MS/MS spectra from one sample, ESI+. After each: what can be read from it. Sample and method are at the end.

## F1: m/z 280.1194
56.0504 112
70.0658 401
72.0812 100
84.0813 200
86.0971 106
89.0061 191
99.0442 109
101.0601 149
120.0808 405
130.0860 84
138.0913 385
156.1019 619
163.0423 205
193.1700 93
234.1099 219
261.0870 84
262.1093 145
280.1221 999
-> Tentative composition C11H22NO5S+. RT 29 s.
Peak assignments: 280.1221 C11H22NO5S+ (precursor) | 163.0423 C6H11O3S+ | 156.1019 C8H14NO2+ | 138.0913 C8H12NO+ | 130.0860 C6H12NO2+ | 120.0808 C8H10N+ | 101.0601 C5H9O2+ | 99.0442 C5H7O2+ | 89.0061 C3H5OS+ | 86.0971 C5H12N+ | 84.0813 C5H10N+ | 72.0812 C4H10N+ | 70.0658 C4H8N+ | 56.0504 C3H6N+

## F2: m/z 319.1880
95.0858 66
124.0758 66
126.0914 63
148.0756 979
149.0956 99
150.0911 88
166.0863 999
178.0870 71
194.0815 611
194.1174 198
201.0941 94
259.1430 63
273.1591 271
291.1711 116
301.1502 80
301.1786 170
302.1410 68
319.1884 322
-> Neutral losses: H2O to 301.1786. Fragments with one fitting formula: 126.0914 C7H12NO+, 124.0758 C7H10NO+, 95.0858 C7H11+. RT 215 s.

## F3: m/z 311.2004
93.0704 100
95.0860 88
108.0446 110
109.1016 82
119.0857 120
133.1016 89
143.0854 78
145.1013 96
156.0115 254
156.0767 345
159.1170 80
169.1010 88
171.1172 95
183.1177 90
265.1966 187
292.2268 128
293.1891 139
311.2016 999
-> Composition C21H27O2+; not identified further. RT 226 s.
Peak assignments: 311.2016 C21H27O2+ (precursor) | 183.1177 C14H15+ | 171.1172 C13H15+ | 169.1010 C13H13+ | 159.1170 C12H15+ | 145.1013 C11H13+ | 143.0854 C11H11+ | 133.1016 C10H13+ | 119.0857 C9H11+ | 109.1016 C8H13+ | 95.0860 C7H11+ | 93.0704 C7H9+

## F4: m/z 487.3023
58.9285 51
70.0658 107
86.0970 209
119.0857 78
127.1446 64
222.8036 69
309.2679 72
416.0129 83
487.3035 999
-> Fragments with one fitting formula: 119.0857 C9H11+, 86.0970 C5H12N+. RT 201 s.

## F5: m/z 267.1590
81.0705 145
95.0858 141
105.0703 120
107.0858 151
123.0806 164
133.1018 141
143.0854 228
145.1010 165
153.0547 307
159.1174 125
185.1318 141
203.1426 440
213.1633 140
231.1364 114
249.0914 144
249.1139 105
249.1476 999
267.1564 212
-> Ion C15H23O4+, likely [M+H]+ of C15H22O4; structure open. RT 204 s.
Peak assignments: 267.1564 C15H23O4+ (precursor) | 203.1426 C14H19O+ (CH2O2 + H2O lost) | 185.1318 C14H17+ (CH6O4 lost) | 159.1174 C12H15+ | 153.0547 C8H9O3+ | 145.1010 C11H13+ | 143.0854 C11H11+ | 133.1018 C10H13+ | 123.0806 C8H11O+ | 107.0858 C8H11+ | 105.0703 C8H9+ | 95.0858 C7H11+ | 81.0705 C6H9+

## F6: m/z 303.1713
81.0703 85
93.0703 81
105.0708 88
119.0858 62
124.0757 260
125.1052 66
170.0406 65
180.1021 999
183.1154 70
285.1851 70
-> Fragments with one fitting formula: 124.0757 C7H10NO+, 119.0858 C9H11+, 93.0703 C7H9+, 81.0703 C6H9+. Formula candidates: C17H23N2O3+ (64% of fragment height). RT 178 s.

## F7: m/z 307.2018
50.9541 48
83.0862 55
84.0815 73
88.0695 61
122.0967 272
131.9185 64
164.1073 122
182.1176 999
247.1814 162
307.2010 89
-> Ion C17H27N2O3+, likely [M+H]+ of C17H26N2O3; structure open. RT 126 s.
Peak assignments: 307.2010 C17H27N2O3+ (precursor) | 247.1814 C15H23N2O+ (C2H4O2 lost) | 182.1176 C10H16NO2+ | 164.1073 C10H14NO+ | 122.0967 C8H12N+ | 84.0815 C5H10N+ | 83.0862 C6H11+

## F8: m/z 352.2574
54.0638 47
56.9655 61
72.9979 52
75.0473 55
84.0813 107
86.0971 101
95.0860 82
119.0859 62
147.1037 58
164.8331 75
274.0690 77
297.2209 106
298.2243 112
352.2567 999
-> Ion C17H35N3NaO3+, likely [M+Na]+ of C17H35N3O3; structure open. This ion alone may not settle the call. RT 176 s.
Peak assignments: 352.2567 C17H35N3NaO3+ (precursor) | 147.1037 C10H13N+• | 119.0859 C9H11+ | 95.0860 C7H11+ | 86.0971 C5H12N+ | 84.0813 C5H10N+

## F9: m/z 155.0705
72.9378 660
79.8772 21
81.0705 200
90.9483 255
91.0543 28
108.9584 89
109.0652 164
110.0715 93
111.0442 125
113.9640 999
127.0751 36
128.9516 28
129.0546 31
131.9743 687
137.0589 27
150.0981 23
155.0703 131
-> Composition C8H11O3+; not identified further. Much of the strong signal is not assigned to this ion. RT 136 s.

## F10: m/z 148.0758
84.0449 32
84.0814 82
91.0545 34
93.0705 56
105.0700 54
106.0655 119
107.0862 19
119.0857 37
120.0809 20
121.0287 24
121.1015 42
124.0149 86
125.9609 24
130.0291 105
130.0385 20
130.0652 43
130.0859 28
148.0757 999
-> Composition C9H10NO+; not identified further. RT 177 s.

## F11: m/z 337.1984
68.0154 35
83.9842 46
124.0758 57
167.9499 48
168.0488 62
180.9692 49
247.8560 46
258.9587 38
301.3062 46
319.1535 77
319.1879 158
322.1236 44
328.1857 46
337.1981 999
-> Neutral losses: H2O to 319.1879. Fragments with one fitting formula: 124.0758 C7H10NO+. RT 197 s.

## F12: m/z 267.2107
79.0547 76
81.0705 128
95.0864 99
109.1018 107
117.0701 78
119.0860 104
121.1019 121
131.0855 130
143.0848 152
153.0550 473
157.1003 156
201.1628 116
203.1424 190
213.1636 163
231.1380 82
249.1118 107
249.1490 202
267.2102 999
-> Tentative composition C20H27+. A better scan would help confirm this. RT 206 s.

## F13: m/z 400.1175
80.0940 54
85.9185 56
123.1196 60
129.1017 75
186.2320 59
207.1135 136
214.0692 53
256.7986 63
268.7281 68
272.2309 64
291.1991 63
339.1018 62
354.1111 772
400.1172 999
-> Tentative composition C24H18NO5+. A better scan would help confirm this. RT 187 s.

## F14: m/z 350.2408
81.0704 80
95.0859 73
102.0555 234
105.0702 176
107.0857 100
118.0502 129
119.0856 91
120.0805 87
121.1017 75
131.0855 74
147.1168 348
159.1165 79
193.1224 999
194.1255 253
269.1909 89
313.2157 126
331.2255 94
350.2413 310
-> Tentative composition C21H33O4+. The selected precursor is its M+1 isotope peak. RT 186 s.

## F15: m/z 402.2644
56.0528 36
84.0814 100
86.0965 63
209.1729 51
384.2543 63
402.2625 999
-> Tentative composition C24H36NO4+. A better scan would help confirm this. RT 191 s.
Possible structures (probability): Aspochalasin E, CC1=CC2C=C(C)C(C)C3C(CC(C)C)NC(=O)C23C(=O)CC(O)C(O)C(O)CC1 as [M+H-H2O]+: 14% | Aspochalasin S, CC1=CC2C=C(C)C(C)C3C(CC(C)C)NC(=O)C23C(=O)CC(O)C(=O)CCC1 as [M+H]+: 9% | Flavipesine A, C=C1CCC(O)C23CCC(O)(O2)C24C(=O)NC(CC(C)C)C2C(C)C(C)=CC4C13 as [M+H]+: 5% | something else: 72%
Peak assignments: 402.2625 C24H36NO4+ (precursor) | 384.2543 C24H34NO3+ (H2O lost) | 86.0965 C5H12N+ | 84.0814 C5H10N+

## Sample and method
Organism: Rattus norvegicus
Instrument: Q Exactive
Study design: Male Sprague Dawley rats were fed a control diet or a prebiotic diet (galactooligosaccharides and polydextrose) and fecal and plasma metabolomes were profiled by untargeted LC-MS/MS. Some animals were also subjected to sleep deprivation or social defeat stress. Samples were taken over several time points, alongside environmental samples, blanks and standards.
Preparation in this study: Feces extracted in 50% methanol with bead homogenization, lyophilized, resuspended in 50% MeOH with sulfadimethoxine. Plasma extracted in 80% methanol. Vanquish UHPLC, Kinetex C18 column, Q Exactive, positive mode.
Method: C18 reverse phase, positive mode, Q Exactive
Sleep: ad libitum
Material: feces
Strain: Sprague Dawley
Time: time point 3
Treatment: prebiotic diet (GOS and polydextrose)
Extract: methanol-water methanol-water (1:1)
Latitude and longitude as deposited: 42.06 N, 87.67 W
Project: ONR Primary - Stool and Plasma
